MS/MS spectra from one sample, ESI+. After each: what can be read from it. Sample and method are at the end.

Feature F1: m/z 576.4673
352.253: I = 100 [C17H38NO4S+]
576.470: I = 88 [C32H66NO5S+ precursor]
334.245: I = 66
124.006: I = 24 [C2H6NO3S+]
558.460: I = 21 [C32H64NO4S+]
353.251: I = 18
573.455: I = 15
331.223: I = 14
159.164: I = 13
252.272: I = 13
85.029: I = 12 [C4H5O2+]
314.209: I = 12
460.324: I = 11
312.169: I = 10
560.030: I = 10
339.209: I = 9
175.035: I = 9
445.793: I = 9
462.108: I = 9
474.282: I = 9
184.080: I = 8 [C9H14NOS+]
337.205: I = 8 [C16H33O5S+]
Result: Tentatively Sulfobacin B, CC(C)CCCCCCCCCCCC(=O)NC(CS(=O)(=O)O)C(O)CCCCCCCCCCCC(C)C or a related isomer (C32H65NO5S, [M+H]+). Likely class: Fatty Acyls. It comes off at 570 s.
Structure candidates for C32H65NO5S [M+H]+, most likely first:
Sulfobacin B, CC(C)CCCCCCCCCCCC(=O)NC(CS(=O)(=O)O)C(O)CCCCCCCCCCCC(C)C: 54%
not listed: 46%

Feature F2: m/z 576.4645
576.472: I = 100 [C32H66NO5S+ precursor]
352.253: I = 93 [C17H38NO4S+]
558.457: I = 33 [C32H64NO4S+]
334.242: I = 31 [C17H36NO3S+]
478.336: I = 22
335.261: I = 21 [C18H39O3S+]
252.266: I = 17 [C17H34N+]
445.793: I = 16
450.235: I = 15
124.002: I = 14
445.256: I = 12
250.152: I = 12
396.211: I = 12
254.285: I = 11 [C17H36N+]
363.035: I = 11
439.307: I = 11
504.370: I = 10 [C27H54NO5S+]
443.048: I = 10
336.225: I = 9
242.254: I = 9
482.218: I = 9
556.657: I = 9
Result: Tentatively Sulfobacin B, CC(C)CCCCCCCCCCCC(=O)NC(CS(=O)(=O)O)C(O)CCCCCCCCCCCC(C)C or a related isomer (C32H65NO5S, [M+H]+). Likely class: Fatty Acyls. It comes off at 571 s.
Structure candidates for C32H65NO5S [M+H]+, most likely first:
Sulfobacin B, CC(C)CCCCCCCCCCCC(=O)NC(CS(=O)(=O)O)C(O)CCCCCCCCCCCC(C)C: 51%
not listed: 49%

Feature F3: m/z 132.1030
132.103: I = 100 [C6H14NO2+ precursor]
86.097: I = 57 [C5H12N+]
87.100: I = 4
115.968: I = 4
121.017: I = 3
117.961: I = 2
90.052: I = 2
Result: C6H14NO2+; most likely C6H13NO2 as [M+H]+. No structure assigned. Likely class: Carboxylic acids and derivatives. This scan alone may not settle the call. It comes off at 575 s.
Structure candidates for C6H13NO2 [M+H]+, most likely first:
Leucine, CC(C)CC(N)C(=O)O: 31%
not listed: 69%

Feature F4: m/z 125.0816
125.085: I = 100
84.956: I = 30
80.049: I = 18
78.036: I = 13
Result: Ion formula probably C5H9N4+. This scan alone may not settle the call. It comes off at 576 s.

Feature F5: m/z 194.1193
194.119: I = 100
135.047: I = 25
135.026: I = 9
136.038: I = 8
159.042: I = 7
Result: Ion formula probably C11H16NO2+. This scan alone may not settle the call. It comes off at 579 s.

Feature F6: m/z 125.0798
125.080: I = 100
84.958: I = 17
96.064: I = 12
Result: Likely inorganic or metal-containing ion. This scan alone may not settle the call. It comes off at 581 s.

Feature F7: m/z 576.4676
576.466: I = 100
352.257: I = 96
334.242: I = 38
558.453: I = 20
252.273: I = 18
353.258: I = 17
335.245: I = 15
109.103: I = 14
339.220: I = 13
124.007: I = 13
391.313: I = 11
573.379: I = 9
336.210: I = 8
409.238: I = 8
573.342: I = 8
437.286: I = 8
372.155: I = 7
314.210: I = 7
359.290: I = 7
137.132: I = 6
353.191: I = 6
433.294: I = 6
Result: Ion formula probably C32H66NO5S+. It comes off at 581 s.

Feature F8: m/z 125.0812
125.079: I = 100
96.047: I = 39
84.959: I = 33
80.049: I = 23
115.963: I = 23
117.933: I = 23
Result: Ion formula probably C5H9N4+. This scan alone may not settle the call. It comes off at 585 s.

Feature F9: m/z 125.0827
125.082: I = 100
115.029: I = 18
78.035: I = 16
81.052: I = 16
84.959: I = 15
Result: Ion formula probably C5H9N4+. This scan alone may not settle the call. It comes off at 589 s.

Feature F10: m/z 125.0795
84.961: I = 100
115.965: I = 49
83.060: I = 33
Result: Likely inorganic or metal-containing ion. This scan alone may not settle the call. It comes off at 591 s.

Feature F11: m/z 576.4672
576.466: I = 100 [C32H66NO5S+ precursor]
352.252: I = 72 [C17H38NO4S+]
334.241: I = 56 [C17H36NO3S+]
339.233: I = 19
558.461: I = 18 [C32H64NO4S+]
353.253: I = 11
124.006: I = 10 [C2H6NO3S+]
336.236: I = 10
335.253: I = 10
424.786: I = 9
252.265: I = 9
478.329: I = 8
559.476: I = 7
331.215: I = 7
399.769: I = 6
212.919: I = 6
427.087: I = 6
176.070: I = 5
445.817: I = 5
490.316: I = 5
515.918: I = 5
537.697: I = 5
Result: Tentatively Sulfobacin B, CC(C)CCCCCCCCCCCC(=O)NC(CS(=O)(=O)O)C(O)CCCCCCCCCCCC(C)C or a related isomer (C32H65NO5S, [M+H]+). Likely class: Fatty Acyls. It comes off at 592 s.
Structure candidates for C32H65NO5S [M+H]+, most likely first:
Sulfobacin B, CC(C)CCCCCCCCCCCC(=O)NC(CS(=O)(=O)O)C(O)CCCCCCCCCCCC(C)C: 43%
not listed: 57%

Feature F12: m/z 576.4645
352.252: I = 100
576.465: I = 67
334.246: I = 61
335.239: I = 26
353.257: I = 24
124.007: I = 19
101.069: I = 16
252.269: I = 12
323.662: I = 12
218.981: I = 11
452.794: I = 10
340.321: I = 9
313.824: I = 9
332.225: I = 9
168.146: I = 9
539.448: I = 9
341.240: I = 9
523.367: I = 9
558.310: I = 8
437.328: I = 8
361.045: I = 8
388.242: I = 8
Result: Ion formula probably C32H66NO5S+. It comes off at 594 s.

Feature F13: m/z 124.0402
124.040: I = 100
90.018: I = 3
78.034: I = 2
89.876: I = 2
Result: Composition C6H6NO2+; not identified further. This scan alone may not settle the call. It comes off at 594 s.

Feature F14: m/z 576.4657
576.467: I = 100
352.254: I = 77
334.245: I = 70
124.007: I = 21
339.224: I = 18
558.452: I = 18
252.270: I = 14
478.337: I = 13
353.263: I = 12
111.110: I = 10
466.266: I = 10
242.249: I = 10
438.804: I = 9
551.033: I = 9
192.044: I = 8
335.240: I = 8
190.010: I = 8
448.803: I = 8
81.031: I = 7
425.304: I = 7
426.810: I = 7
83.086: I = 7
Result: Tentatively Sulfobacin B, CC(C)CCCCCCCCCCCC(=O)NC(CS(=O)(=O)O)C(O)CCCCCCCCCCCC(C)C or a related isomer (C32H65NO5S, [M+H]+). It comes off at 599 s.

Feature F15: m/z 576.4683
334.243: I = 100 [C17H36NO3S+]
576.469: I = 71 [C32H66NO5S+ precursor]
352.252: I = 54 [C17H38NO4S+]
558.461: I = 29
353.254: I = 28
124.010: I = 22
252.268: I = 14 [C17H34N+]
290.163: I = 11
257.725: I = 11
391.004: I = 10
415.198: I = 10
387.368: I = 10 [C24H51OS+]
377.278: I = 9
238.256: I = 9
85.095: I = 9
418.105: I = 9
533.447: I = 9
337.223: I = 8
245.195: I = 8 [C14H29OS+]
250.152: I = 7
349.240: I = 7 [C18H37O4S+]
414.751: I = 7
Result: Tentatively Sulfobacin B, CC(C)CCCCCCCCCCCC(=O)NC(CS(=O)(=O)O)C(O)CCCCCCCCCCCC(C)C or a related isomer (C32H65NO5S, [M+H]+). It comes off at 601 s.
Structure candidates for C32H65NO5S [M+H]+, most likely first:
Sulfobacin B, CC(C)CCCCCCCCCCCC(=O)NC(CS(=O)(=O)O)C(O)CCCCCCCCCCCC(C)C: 43%
not listed: 57%

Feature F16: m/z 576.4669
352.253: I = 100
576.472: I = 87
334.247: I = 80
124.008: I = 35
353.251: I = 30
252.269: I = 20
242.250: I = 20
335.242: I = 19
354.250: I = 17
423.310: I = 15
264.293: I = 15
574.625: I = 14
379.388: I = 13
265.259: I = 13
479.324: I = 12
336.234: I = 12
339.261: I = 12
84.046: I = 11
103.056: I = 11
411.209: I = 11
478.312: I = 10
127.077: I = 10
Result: Tentatively Sulfobacin B, CC(C)CCCCCCCCCCCC(=O)NC(CS(=O)(=O)O)C(O)CCCCCCCCCCCC(C)C or a related isomer (C32H65NO5S, [M+H]+). It comes off at 602 s.

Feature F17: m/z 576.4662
334.243: I = 100 [C17H36NO3S+]
576.470: I = 93 [C32H66NO5S+ precursor]
352.253: I = 78 [C17H38NO4S+]
353.254: I = 41
252.275: I = 22
558.455: I = 21 [C32H64NO4S+]
335.252: I = 20
438.280: I = 14
331.220: I = 13
573.273: I = 11
559.461: I = 11
124.011: I = 10
479.339: I = 10
445.806: I = 10
354.257: I = 9
123.989: I = 8
450.792: I = 8
168.176: I = 8 [C11H22N+]
335.148: I = 8
352.216: I = 8 [C16H34NO5S+]
432.782: I = 8
415.331: I = 7
Result: Tentatively Sulfobacin B, CC(C)CCCCCCCCCCCC(=O)NC(CS(=O)(=O)O)C(O)CCCCCCCCCCCC(C)C or a related isomer (C32H65NO5S, [M+H]+). Likely class: Fatty Acyls. It comes off at 604 s.
Structure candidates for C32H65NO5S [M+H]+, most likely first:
Sulfobacin B, CC(C)CCCCCCCCCCCC(=O)NC(CS(=O)(=O)O)C(O)CCCCCCCCCCCC(C)C: 43%
not listed: 57%

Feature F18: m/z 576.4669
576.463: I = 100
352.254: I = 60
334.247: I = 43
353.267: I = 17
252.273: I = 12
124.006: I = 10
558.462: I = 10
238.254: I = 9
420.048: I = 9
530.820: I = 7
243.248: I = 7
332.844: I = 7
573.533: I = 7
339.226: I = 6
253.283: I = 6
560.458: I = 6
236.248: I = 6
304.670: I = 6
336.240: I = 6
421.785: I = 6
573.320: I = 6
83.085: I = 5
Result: Ion formula probably C32H66NO5S+. It comes off at 605 s.

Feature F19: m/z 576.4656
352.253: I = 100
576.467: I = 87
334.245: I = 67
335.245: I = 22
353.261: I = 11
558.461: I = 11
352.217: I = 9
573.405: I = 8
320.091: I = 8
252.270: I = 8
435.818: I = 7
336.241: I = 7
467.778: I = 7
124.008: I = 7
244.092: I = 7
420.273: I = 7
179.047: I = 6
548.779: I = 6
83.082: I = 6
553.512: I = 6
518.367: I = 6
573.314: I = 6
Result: Tentatively Sulfobacin B, CC(C)CCCCCCCCCCCC(=O)NC(CS(=O)(=O)O)C(O)CCCCCCCCCCCC(C)C or a related isomer (C32H65NO5S, [M+H]+). It comes off at 607 s.

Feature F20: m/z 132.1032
132.103: I = 100 [C6H14NO2+ precursor]
86.096: I = 83 [C5H12N+]
87.098: I = 7
112.989: I = 4
112.031: I = 4
116.073: I = 3
86.071: I = 2
Result: Tentatively Leucine, CC(C)CC(N)C(=O)O or a related isomer (C6H13NO2, [M+H]+). Likely class: Carboxylic acids and derivatives. It comes off at 611 s.
Structure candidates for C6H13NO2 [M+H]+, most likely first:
Leucine, CC(C)CC(N)C(=O)O: 61%
Isoleucine, CCC(C)C(N)C(=O)O: 7%
not listed: 32%

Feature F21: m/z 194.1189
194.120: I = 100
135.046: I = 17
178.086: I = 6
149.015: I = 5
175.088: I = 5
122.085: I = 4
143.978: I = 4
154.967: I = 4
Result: Neutral losses: C3H9N to 135.046. Formula candidates: C11H16NO2+ (score 0.17, explains 39%). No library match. It comes off at 611 s.

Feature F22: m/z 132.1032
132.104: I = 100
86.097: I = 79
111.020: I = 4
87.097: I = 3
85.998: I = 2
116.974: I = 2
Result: Neutral losses: CH2O2 to 86.097. Fragments with one fitting formula: 86.097 C5H12N+. Formula candidates: C6H14NO2+ (score 0.20, explains 57%). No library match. It comes off at 616 s.

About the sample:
Instrument: maXis
Method: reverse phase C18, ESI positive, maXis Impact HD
Run type: blank
Dataset: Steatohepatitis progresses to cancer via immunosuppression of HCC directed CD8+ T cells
